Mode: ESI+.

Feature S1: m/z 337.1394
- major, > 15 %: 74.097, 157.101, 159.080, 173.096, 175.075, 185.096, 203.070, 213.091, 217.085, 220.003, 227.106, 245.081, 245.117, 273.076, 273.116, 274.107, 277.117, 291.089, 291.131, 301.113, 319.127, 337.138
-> By mass alone: 74.097 C4H12N+. Observed at 153 s.

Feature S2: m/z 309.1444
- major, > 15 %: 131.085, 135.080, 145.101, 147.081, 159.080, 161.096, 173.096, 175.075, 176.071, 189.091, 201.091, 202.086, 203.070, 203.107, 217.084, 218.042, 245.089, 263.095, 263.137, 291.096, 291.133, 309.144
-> Composition C15H21N2O5+; not identified further. A better scan would help confirm this. Estimated probability 0.95. Observed at 156 s.
Assigned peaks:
131.085 C10H11+ loss of C5H10N2O5
135.080 C9H11O+ loss of C6H10N2O4
145.101 C11H13+ loss of C4H8N2O5
147.081 C10H11O+ loss of C5H10N2O4
159.080 C11H11O+ loss of C4H10N2O4
161.096 C11H13O+ loss of C4H8N2O4
173.096 C12H13O+ loss of C3H8N2O4
175.075 C11H11O2+ loss of C4H10N2O3
176.071 C10H10NO2+ loss of C5H11NO3
189.091 C12H13O2+ loss of C3H8N2O3
201.091 C13H13O2+ loss of C2H8N2O3
202.086 C12H12NO2+ loss of C3H9NO3
203.070 C12H11O3+ loss of C3H10N2O2
203.107 C13H15O2+ loss of C2H6N2O3
309.144 C15H21N2O5+ (precursor)

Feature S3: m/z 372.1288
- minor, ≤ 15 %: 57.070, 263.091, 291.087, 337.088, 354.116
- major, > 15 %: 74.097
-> Best ion formula, uncertain: C16H22NO9+. A better scan would help confirm this. Estimated probability 0.73. Observed at 156 s.
Assigned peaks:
57.070 C4H9+
291.087 C15H15O6+ loss of CH7NO3

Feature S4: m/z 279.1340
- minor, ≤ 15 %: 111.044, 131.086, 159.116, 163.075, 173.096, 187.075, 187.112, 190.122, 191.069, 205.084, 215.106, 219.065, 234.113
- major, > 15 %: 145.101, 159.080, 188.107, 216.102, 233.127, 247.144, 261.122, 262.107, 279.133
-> Best ion formula, uncertain: C14H19N2O4+. A better scan would help confirm this. Observed at 157 s.

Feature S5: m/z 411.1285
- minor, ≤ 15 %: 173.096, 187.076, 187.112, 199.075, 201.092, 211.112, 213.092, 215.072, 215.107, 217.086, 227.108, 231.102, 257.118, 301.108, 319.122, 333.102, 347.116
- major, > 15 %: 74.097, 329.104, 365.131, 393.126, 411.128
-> Composition C19H23O10+; not identified further. A better scan would help confirm this. Observed at 157 s.

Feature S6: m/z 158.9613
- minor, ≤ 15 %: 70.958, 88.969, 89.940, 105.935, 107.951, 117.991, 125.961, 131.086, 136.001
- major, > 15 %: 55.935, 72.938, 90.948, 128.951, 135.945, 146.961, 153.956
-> Reads as inorganic or metal-containing ion. Estimated probability 0.80. Observed at 158 s.

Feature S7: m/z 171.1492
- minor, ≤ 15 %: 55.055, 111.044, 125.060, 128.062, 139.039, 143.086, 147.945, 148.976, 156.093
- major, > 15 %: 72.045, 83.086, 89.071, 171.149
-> Tentatively 3-Cyclohexyl-1,1-dimethylurea, CN(C)C(=O)NC1CCCCC1 (C9H18N2O, [M+H]+). Estimated probability 0.54. Observed at 158 s.
Assigned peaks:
55.055 C4H7+ loss of C5H12N2O
72.045 C3H6NO+ loss of C6H13N
83.086 C6H11+ loss of C3H8N2O
89.071 C3H9N2O+ loss of C6H10
171.149 C9H19N2O+ (precursor)
Ranked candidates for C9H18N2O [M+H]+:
3-Cyclohexyl-1,1-dimethylurea, CN(C)C(=O)NC1CCCCC1 54%
something else 46%

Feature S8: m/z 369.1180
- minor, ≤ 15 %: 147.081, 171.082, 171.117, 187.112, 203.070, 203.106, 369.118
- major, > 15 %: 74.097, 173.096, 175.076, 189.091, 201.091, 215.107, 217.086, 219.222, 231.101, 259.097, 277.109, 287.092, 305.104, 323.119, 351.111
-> C17H21O9+; most likely C17H20O9 as [M+H]+. No structure assigned. Estimated probability 0.85. Observed at 159 s.
Assigned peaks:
147.081 C10H11O+
171.117 C13H15+ loss of C4H6O9
173.096 C12H13O+ loss of C5H8O8
175.076 C11H11O2+ loss of C6H10O7
187.112 C13H15O+ loss of C4H6O8
189.091 C12H13O2+ loss of C5H8O7
201.091 C13H13O2+ loss of C4H8O7
203.070 C12H11O3+ loss of C5H10O6
215.107 C14H15O2+ loss of C3H6O7
217.086 C13H13O3+ loss of C4H8O6
259.097 C15H15O4+ loss of C2H6O5
277.109 C15H17O5+ loss of C2H4O4
287.092 C16H15O5+ loss of CH6O4
369.118 C17H21O9+ (precursor)

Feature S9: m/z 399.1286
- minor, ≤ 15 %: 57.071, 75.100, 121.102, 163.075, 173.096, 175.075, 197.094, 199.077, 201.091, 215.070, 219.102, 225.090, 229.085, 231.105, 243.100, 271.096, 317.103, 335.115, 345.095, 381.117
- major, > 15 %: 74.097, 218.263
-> Best ion formula, uncertain: C18H23O10+. A better scan would help confirm this. Much of the strong signal is not assigned to this ion. Observed at 160 s.

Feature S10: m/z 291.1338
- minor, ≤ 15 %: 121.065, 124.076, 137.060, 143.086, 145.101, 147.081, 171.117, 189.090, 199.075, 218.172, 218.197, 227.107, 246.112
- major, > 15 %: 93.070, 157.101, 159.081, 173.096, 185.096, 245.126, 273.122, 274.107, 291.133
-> Best ion formula, uncertain: C15H19N2O4+. Estimated probability 0.84. Observed at 162 s.
Assigned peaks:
93.070 C7H9+ loss of C8H10N2O4
121.065 C8H9O+ loss of C7H10N2O3
124.076 C7H10NO+ loss of C8H9NO3
137.060 C8H9O2+ loss of C7H10N2O2
143.086 C11H11+ loss of C4H8N2O4
145.101 C11H13+ loss of C4H6N2O4
147.081 C10H11O+ loss of C5H8N2O3
157.101 C12H13+ loss of C3H6N2O4
159.081 C11H11O+ loss of C4H8N2O3
171.117 C13H15+ loss of C2H4N2O4
173.096 C12H13O+ loss of C3H6N2O3
199.075 C13H11O2+ loss of C2H8N2O2
291.133 C15H19N2O4+ (precursor)

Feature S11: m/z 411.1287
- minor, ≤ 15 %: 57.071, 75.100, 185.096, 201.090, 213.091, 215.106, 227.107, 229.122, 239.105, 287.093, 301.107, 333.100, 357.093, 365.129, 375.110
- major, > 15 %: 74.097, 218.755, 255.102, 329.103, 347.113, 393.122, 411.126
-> Best ion formula, uncertain: C19H23O10+. Observed at 163 s.

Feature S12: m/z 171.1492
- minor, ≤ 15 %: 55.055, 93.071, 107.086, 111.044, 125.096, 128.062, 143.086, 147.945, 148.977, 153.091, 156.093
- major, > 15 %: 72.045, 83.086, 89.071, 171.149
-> Tentatively 3-Cyclohexyl-1,1-dimethylurea, CN(C)C(=O)NC1CCCCC1 (C9H18N2O, [M+H]+). Estimated probability 0.54. Observed at 165 s.
Assigned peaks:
55.055 C4H7+ loss of C5H12N2O
72.045 C3H6NO+ loss of C6H13N
83.086 C6H11+ loss of C3H8N2O
89.071 C3H9N2O+ loss of C6H10
93.071 C7H9+ loss of C2H10N2O
107.086 C8H11+ loss of CH8N2O
125.096 C8H13O+ loss of CH6N2
171.149 C9H19N2O+ (precursor)
Ranked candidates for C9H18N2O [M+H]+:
3-Cyclohexyl-1,1-dimethylurea, CN(C)C(=O)NC1CCCCC1 54%
something else 46%

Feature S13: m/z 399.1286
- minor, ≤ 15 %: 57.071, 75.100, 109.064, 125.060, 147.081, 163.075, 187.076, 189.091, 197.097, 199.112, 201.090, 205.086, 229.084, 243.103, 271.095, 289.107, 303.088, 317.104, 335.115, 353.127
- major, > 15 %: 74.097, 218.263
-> Best ion formula, uncertain: C18H23O10+. A better scan would help confirm this. Much of the strong signal is not assigned to this ion. Observed at 166 s.

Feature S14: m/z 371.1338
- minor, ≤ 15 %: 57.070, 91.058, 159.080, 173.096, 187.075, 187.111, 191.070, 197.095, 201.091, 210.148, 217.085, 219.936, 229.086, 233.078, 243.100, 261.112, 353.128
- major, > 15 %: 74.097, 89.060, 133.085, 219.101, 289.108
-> Composition C17H23O9+; not identified further. A better scan would help confirm this. Observed at 167 s.

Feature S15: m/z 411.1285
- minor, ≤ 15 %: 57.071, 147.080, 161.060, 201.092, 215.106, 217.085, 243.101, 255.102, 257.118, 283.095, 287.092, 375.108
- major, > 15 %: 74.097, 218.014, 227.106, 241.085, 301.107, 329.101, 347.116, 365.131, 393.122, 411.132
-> Composition C19H23O10+; not identified further. A better scan would help confirm this. Observed at 169 s.

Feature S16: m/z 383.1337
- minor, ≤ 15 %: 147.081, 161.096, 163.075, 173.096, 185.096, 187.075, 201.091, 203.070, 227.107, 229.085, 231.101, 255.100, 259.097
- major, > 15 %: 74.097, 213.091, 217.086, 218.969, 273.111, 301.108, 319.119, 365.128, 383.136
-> C18H23O9+; most likely C18H22O9 as [M+H]+. No structure assigned. Observed at 169 s.

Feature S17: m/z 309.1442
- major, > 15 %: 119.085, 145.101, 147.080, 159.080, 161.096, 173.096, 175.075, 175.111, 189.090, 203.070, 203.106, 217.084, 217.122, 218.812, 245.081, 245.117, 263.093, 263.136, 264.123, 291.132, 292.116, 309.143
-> Mass differences fit CH3NO to 264.123. By mass alone: 119.085 C9H11+. Observed at 171 s.

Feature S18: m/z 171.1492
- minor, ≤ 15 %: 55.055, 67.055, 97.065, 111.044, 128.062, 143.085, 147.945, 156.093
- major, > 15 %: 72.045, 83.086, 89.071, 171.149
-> Tentatively 3-Cyclohexyl-1,1-dimethylurea, CN(C)C(=O)NC1CCCCC1 (C9H18N2O, [M+H]+). Estimated probability 0.54. Observed at 171 s.
Assigned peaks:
55.055 C4H7+ loss of C5H12N2O
67.055 C5H7+ loss of C4H12N2O
72.045 C3H6NO+ loss of C6H13N
83.086 C6H11+ loss of C3H8N2O
89.071 C3H9N2O+ loss of C6H10
97.065 C6H9O+ loss of C3H10N2
171.149 C9H19N2O+ (precursor)
Ranked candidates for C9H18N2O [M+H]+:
3-Cyclohexyl-1,1-dimethylurea, CN(C)C(=O)NC1CCCCC1 54%
something else 46%

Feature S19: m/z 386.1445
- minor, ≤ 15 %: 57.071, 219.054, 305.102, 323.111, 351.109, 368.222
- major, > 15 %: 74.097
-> Best ion formula, uncertain: C17H24NO9+. This ion alone may not settle the call. Estimated probability 0.88. Observed at 173 s.
Assigned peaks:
57.071 C4H9+
305.102 C16H17O6+ loss of CH7NO3
351.109 C17H19O8+ loss of H2O + NH3

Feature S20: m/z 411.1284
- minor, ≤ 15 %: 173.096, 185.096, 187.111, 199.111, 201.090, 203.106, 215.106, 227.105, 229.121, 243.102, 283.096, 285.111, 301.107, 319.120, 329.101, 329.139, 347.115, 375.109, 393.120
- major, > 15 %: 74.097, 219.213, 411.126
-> Composition C19H23O10+; not identified further. A better scan would help confirm this. Observed at 174 s.

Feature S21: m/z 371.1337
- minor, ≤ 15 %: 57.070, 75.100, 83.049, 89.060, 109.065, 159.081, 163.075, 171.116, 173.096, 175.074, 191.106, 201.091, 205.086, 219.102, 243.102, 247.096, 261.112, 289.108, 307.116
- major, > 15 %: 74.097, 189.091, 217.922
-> C17H23O9+; most likely C17H22O9 as [M+H]+. No structure assigned. Observed at 176 s.

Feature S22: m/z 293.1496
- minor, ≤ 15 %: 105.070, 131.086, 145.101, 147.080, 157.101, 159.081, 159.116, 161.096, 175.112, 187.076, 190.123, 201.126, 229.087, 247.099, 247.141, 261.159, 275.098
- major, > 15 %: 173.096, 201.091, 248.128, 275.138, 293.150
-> Composition C15H21N2O4+; not identified further. A better scan would help confirm this. Estimated probability 0.96. Observed at 176 s.
Assigned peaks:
105.070 C8H9+ loss of C7H12N2O4
131.086 C10H11+ loss of C5H10N2O4
145.101 C11H13+ loss of C4H8N2O4
147.080 C10H11O+ loss of C5H10N2O3
157.101 C12H13+ loss of C3H8N2O4
159.081 C11H11O+ loss of C4H10N2O3
159.116 C12H15+ loss of C3H6N2O4
161.096 C11H13O+ loss of C4H8N2O3
173.096 C12H13O+ loss of C3H8N2O3
175.112 C12H15O+ loss of C3H6N2O3
187.076 C12H11O2+ loss of C3H10N2O2
190.123 C12H16NO+ loss of C3H5NO3
201.091 C13H13O2+ loss of C2H8N2O2
229.087 C14H13O3+ loss of CH8N2O
293.150 C15H21N2O4+ (precursor)
Ranked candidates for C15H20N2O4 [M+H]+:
Bripiodionen, CC(C)C1OC(=C2C(=O)C(CC(N)=O)N=C2O)C=CC1C 15%
Epiderstatin, CC1CC(C)C(O)=NC1=CC(=O)CC1CC(=O)N=C(O)C1 11%
CC1CC(C)C(O)=C(C(=N)CC2CC(=O)NC(=O)C2)C1=O 3%
something else 71%

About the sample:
Source given for the study: environmental samples
Mass spectrometer: Q Exactive
Preparation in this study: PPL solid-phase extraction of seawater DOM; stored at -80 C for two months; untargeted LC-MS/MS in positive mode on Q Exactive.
Setting: CTD cast seawater
Method: LC-MS/MS positive mode, Q Exactive
Material: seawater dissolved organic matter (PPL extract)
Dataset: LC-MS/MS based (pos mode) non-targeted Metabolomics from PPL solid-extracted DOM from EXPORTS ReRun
